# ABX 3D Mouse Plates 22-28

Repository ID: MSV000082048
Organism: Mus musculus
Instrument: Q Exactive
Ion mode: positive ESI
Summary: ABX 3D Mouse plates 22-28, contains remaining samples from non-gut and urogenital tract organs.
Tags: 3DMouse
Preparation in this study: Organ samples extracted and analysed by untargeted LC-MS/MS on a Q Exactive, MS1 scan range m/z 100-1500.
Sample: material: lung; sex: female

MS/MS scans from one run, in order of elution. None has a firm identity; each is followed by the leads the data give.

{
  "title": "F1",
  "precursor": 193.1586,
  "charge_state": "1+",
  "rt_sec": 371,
  "ions": [[58.066,33],[69.070,14,"C5H9+ loss of C8H12O"],[81.070,17,"C6H9+ loss of C7H12O"],[93.070,16,"C7H9+ loss of C6H12O"],[95.049,19,"C6H7O+ loss of C7H14"],[95.085,16,"C7H11+ loss of C6H10O"],[107.085,20,"C8H11+ loss of C5H10O"],[109.065,70,"C7H9O+ loss of C6H12"],[111.968,15],[119.085,25,"C9H11+ loss of C4H10O"],[123.117,23,"C9H15+ loss of C4H6O"],[133.101,33,"C10H13+ loss of C3H8O"],[135.044,90],[135.117,33,"C10H15+ loss of C3H6O"],[137.096,16,"C9H13O+ loss of C4H8"],[169.991,17],[175.148,42,"C13H19+ loss of H2O"],[193.159,100,"precursor"]]
}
C13H21O+; most likely C13H20O as [M+H]+. No structure assigned.

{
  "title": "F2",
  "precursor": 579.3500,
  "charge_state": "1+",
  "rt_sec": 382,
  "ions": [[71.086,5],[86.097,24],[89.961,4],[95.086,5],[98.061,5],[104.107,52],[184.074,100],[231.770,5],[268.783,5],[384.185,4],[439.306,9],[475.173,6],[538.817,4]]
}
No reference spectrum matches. No confident formula. By mass alone: 104.107 C5H14NO+, 98.061 C5H8NO+, 95.086 C7H11+, 86.097 C5H12N+, 71.086 C5H11+.

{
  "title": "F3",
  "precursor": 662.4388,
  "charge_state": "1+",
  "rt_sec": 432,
  "ions": [[79.054,6,"C6H7+"],[86.097,10,"C5H12N+"],[137.060,15,"C8H9O2+"],[184.073,100,"C5H15NO4P+"],[477.357,10,"C29H49O5+ loss of C5H16NO4P"]]
}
Likely the lipid PS O-28:2 (C34H64NO9P, [M+H]+).

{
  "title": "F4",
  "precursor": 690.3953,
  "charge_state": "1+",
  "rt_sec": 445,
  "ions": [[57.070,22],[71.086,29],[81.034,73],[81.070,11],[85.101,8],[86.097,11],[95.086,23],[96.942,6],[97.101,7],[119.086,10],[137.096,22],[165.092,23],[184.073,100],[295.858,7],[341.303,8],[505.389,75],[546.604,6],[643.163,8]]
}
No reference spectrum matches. Tentative formulas, best first: C36H56N3O10+ (score 0.13, explains 85%). By mass alone: 165.092 C10H13O2+, 137.096 C9H13O+, 119.086 C9H11+, 97.101 C7H13+, 95.086 C7H11+, 86.097 C5H12N+, 85.101 C6H13+, 81.070 C6H9+, 81.034 C5H5O+, 71.086 C5H11+, 57.070 C4H9+.

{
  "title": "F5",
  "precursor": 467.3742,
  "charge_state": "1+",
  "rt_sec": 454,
  "ions": [[57.070,18,"C4H9+"],[67.055,8,"C5H7+"],[69.070,5,"C5H9+"],[71.086,9,"C5H11+"],[79.054,4,"C6H7+"],[81.070,100,"C6H9+"],[85.101,7,"C6H13+"],[95.086,28,"C7H11+"],[103.028,4],[109.102,17,"C8H13+"],[145.999,4],[149.833,5],[167.104,4],[184.074,6],[313.273,7,"C19H37O3+ loss of C9H14O2"],[383.090,4],[467.375,36,"precursor"]]
}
Tentative composition C28H51O5+.

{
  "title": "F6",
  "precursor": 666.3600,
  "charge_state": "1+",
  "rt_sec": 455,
  "ions": [[57.071,14,"C4H9+"],[71.086,38,"C5H11+"],[77.108,7],[81.070,10,"C6H9+"],[85.101,29,"C6H13+"],[88.039,7,"C3H6NO2+"],[95.085,100,"C7H11+"],[97.101,8,"C7H13+"],[113.060,28,"C6H9O2+"],[141.055,7,"C7H9O3+"],[141.091,7,"C8H13O2+"],[184.074,33,"C5H15NO4P+"],[306.307,7],[341.307,8,"C21H41O3+"],[427.673,7],[481.348,34],[481.393,37],[546.351,9]]
}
A weak lead: PS 25:2;O2, C31H56NO12P, [M+H]+. This scan alone may not settle the call.

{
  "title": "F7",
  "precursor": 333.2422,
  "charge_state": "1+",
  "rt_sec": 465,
  "ions": [[59.050,10,"C3H7O+"],[67.055,5,"C5H7+"],[81.070,8,"C6H9+"],[91.054,18,"C7H7+"],[93.070,5,"C7H9+"],[95.086,6,"C7H11+"],[101.060,100,"C5H9O2+"],[105.070,9,"C8H9+"],[115.964,5],[119.085,32,"C9H11+"],[129.055,72,"C6H9O3+"],[133.101,5,"C10H13+"],[175.112,6,"C12H15O+ loss of C9H18O2"],[189.164,67,"C14H21+ loss of C7H12O3"],[236.207,5],[283.203,5],[301.215,18,"C20H29O2+ loss of CH4O"],[333.239,39,"precursor"]]
}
A weak lead: FA 20:5;O methyl ester, C21H32O3, [M+H]+.

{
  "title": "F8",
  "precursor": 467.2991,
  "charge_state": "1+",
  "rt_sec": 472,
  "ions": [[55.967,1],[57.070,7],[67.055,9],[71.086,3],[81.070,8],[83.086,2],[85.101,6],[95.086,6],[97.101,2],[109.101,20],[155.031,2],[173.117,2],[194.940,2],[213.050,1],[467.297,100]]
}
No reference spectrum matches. Tentative formulas, best first: C26H43O7+ (score 0.57, explains 83%). If C26H43O7+: peaks explained: 173.117 C9H17O3+, 109.101 C8H13+, 97.101 C7H13+, 95.086 C7H11+, 85.101 C6H13+, 83.086 C6H11+, 81.070 C6H9+, 71.086 C5H11+, 67.055 C5H7+, 57.070 C4H9+.

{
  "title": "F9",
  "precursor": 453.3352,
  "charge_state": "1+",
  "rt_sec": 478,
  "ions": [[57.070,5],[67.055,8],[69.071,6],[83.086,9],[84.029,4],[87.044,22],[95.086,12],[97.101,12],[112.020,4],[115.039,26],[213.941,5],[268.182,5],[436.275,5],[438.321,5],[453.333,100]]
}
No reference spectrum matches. Tentative formulas, best first: C30H45O3+ (score 0.84, explains 73%). If C30H45O3+: assigned ions: 115.039 C5H7O3+, 97.101 C7H13+, 95.086 C7H11+, 87.044 C4H7O2+, 83.086 C6H11+, 69.071 C5H9+, 67.055 C5H7+, 57.070 C4H9+.

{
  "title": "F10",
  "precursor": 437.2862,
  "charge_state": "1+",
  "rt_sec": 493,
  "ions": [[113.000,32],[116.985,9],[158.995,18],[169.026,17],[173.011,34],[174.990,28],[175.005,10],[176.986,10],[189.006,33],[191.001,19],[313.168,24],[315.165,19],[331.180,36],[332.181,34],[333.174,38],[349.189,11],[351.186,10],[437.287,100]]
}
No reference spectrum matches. No confident formula.

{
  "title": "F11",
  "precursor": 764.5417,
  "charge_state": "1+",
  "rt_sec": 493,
  "ions": [[86.097,10,"C5H12N+"],[184.073,100,"C5H15NO4P+"],[185.077,13]]
}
Tentative composition C40H79NO10P+. Likely class: Glycerophospholipids.

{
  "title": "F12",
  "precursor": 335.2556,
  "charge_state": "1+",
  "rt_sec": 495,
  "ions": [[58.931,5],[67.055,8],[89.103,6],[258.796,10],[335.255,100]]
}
Ion formula C19H36NaO3+; adduct and structure open. Another ion of the same compound would help confirm this.

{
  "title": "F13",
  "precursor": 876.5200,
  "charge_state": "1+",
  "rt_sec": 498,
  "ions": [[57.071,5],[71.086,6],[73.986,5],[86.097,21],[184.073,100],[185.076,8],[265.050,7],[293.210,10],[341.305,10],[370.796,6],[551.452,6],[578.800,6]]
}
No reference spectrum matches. No confident formula. By mass alone: 86.097 C5H12N+, 71.086 C5H11+.

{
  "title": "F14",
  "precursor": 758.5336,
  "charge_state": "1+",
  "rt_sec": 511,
  "ions": [[69.070,8,"C5H9+"],[86.097,12,"C5H12N+"],[95.086,11,"C7H11+"],[184.074,100,"C5H15NO4P+"],[367.320,39,"C23H43O3+"],[392.292,9,"C20H43NO4P+"]]
}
Tentative composition C41H77NO9P+.

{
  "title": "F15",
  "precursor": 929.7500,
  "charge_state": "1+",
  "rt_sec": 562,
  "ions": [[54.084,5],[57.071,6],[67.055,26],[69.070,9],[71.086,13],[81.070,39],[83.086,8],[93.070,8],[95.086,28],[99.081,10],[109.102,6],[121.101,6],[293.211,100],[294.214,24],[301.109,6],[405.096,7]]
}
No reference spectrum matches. No confident formula. By mass alone: 121.101 C9H13+, 99.081 C6H11O+, 95.086 C7H11+, 93.070 C7H9+, 83.086 C6H11+, 81.070 C6H9+, 71.086 C5H11+, 69.070 C5H9+, 67.055 C5H7+, 57.071 C4H9+.

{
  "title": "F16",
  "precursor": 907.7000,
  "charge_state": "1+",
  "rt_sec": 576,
  "ions": [[55.055,8,"C4H7+"],[57.070,23,"C4H9+"],[67.055,54,"C5H7+"],[69.070,21,"C5H9+"],[71.086,28,"C5H11+"],[79.054,19,"C6H7+"],[81.070,57,"C6H9+"],[83.086,25,"C6H11+"],[85.101,10,"C6H13+"],[91.054,8,"C7H7+"],[93.070,9,"C7H9+"],[95.086,55,"C7H11+"],[97.101,20,"C7H13+"],[107.086,9,"C8H11+"],[109.101,30,"C8H13+"],[121.102,9,"C9H13+"],[293.212,10,"C18H29O3+"],[333.204,100,"C18H30NaO4+"]]
}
Tentative composition C55H96NaO8+.

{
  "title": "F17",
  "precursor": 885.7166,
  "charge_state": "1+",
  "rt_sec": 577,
  "ions": [[55.055,11,"C4H7+"],[57.071,15,"C4H9+"],[67.055,26,"C5H7+"],[69.070,12,"C5H9+"],[71.086,19,"C5H11+"],[81.070,31,"C6H9+"],[83.086,12,"C6H11+"],[93.070,10,"C7H9+"],[95.086,32,"C7H11+"],[97.102,12,"C7H13+"],[99.081,6,"C6H11O+"],[107.086,11,"C8H11+"],[109.101,21,"C8H13+"],[121.102,12,"C9H13+"],[135.117,5,"C10H15+"],[293.211,100,"C18H29O3+"],[294.217,13],[575.503,5,"C37H67O4+"]]
}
Tentative composition C55H97O8+. Another ion of the same compound would help confirm this.

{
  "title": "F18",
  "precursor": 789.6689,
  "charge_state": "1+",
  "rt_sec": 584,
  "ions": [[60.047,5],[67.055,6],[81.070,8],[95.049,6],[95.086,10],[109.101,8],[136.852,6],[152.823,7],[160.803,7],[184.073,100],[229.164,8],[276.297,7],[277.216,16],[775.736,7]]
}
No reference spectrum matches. No confident formula. By mass alone: 109.101 C8H13+, 95.086 C7H11+, 95.049 C6H7O+, 81.070 C6H9+, 67.055 C5H7+.

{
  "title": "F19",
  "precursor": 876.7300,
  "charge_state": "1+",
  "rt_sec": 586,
  "ions": [[57.070,14,"C4H9+"],[67.055,19,"C5H7+"],[69.070,20,"C5H9+"],[71.086,26,"C5H11+"],[81.070,36,"C6H9+"],[83.086,18,"C6H11+"],[85.101,12,"C6H13+"],[93.070,16,"C7H9+"],[95.085,32,"C7H11+"],[97.101,7,"C7H13+"],[99.080,16,"C6H11O+"],[109.101,21,"C8H13+"],[121.101,12,"C9H13+"],[125.097,5,"C8H13O+"],[135.117,12,"C10H15+"],[275.200,17,"C18H27O2+"],[293.211,100,"C18H29O3+"],[549.488,16,"C35H65O4+"]]
}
Tentative composition C53H98NO8+.

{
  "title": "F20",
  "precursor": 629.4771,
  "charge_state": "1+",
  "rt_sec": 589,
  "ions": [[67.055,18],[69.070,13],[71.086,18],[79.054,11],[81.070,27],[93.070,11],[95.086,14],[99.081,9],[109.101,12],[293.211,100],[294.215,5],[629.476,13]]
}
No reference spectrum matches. Tentative formulas, best first: C39H65O6+ (score 0.82, explains 94%). Top candidate: [M+H]+ of C39H64O6. If C39H65O6+: fragment formulas: 293.211 C18H29O3+, 109.101 C8H13+, 99.081 C6H11O+, 95.086 C7H11+, 93.070 C7H9+, 81.070 C6H9+, 79.054 C6H7+, 71.086 C5H11+, 69.070 C5H9+, 67.055 C5H7+.

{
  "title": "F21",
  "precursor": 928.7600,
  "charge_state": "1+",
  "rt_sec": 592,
  "ions": [[55.055,8,"C4H7+"],[67.055,25,"C5H7+"],[69.070,20,"C5H9+"],[71.086,13,"C5H11+"],[81.070,35,"C6H9+"],[83.086,11,"C6H11+"],[93.070,8,"C7H9+"],[95.086,27,"C7H11+"],[99.080,9,"C6H11O+"],[107.086,10,"C8H11+"],[109.101,11,"C8H13+"],[121.101,12,"C9H13+"],[135.117,9,"C10H15+"],[275.200,8,"C18H27O2+"],[293.211,100,"C18H29O3+"],[601.516,11],[629.477,13,"C39H65O6+"],[631.491,8]]
}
Tentative composition C57H102NO8+.

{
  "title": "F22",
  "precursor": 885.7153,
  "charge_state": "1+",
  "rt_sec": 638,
  "ions": [[57.070,22,"C4H9+"],[67.054,4,"C5H7+"],[71.086,22,"C5H11+"],[81.070,6,"C6H9+"],[83.086,6,"C6H11+"],[85.101,13,"C6H13+"],[95.085,19,"C7H11+"],[109.101,4,"C8H13+"],[125.096,4,"C8H13O+"],[335.219,100,"C18H32NaO4+"],[336.222,4],[629.476,8,"C37H66NaO6+"],[885.719,16,"precursor"]]
}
Tentative composition C53H98NaO8+.

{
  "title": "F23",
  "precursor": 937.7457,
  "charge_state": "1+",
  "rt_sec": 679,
  "ions": [[55.054,19,"C4H7+"],[67.055,32,"C5H7+"],[69.070,29,"C5H9+"],[71.086,8,"C5H11+"],[79.055,7,"C6H7+"],[81.070,45,"C6H9+"],[83.086,15,"C6H11+"],[93.070,8,"C7H9+"],[95.086,26,"C7H11+"],[97.101,15,"C7H13+"],[107.086,8,"C8H11+"],[109.101,10,"C8H13+"],[121.101,8,"C9H13+"],[224.749,7],[335.219,100,"C18H32NaO4+"],[401.325,7,"C23H45O5+"],[655.486,7],[811.857,9]]
}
Tentative composition C57H102NaO8+.

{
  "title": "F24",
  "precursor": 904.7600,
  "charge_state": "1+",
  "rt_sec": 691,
  "ions": [[57.070,8,"C4H9+"],[67.054,7,"C5H7+"],[69.070,9,"C5H9+"],[71.086,16,"C5H11+"],[81.070,11,"C6H9+"],[83.086,8,"C6H11+"],[85.101,5,"C6H13+"],[95.086,14,"C7H11+"],[97.101,5,"C7H13+"],[99.081,8,"C6H11O+"],[109.101,8,"C8H13+"],[135.117,4,"C10H15+"],[275.200,8,"C18H27O2+"],[293.211,100,"C18H29O3+"],[294.214,9],[577.517,9,"C37H69O4+"],[605.481,6],[631.492,6,"C39H67O6+"]]
}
Tentative composition C55H102NO8+.
